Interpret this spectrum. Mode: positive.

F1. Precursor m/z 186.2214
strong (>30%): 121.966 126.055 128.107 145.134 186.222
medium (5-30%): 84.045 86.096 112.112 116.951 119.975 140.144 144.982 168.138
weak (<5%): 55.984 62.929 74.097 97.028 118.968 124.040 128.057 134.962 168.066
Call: Composition C12H28N+; not identified further. Some main peaks are unassigned, so the spectrum may be mixed. tR 3.1 min.

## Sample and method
Mass spectrometer: Q Exactive
Study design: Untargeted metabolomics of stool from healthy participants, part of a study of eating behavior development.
This injection: run type: blank; method: C18 RP-UHPLC, Q Exactive, positive mode
Data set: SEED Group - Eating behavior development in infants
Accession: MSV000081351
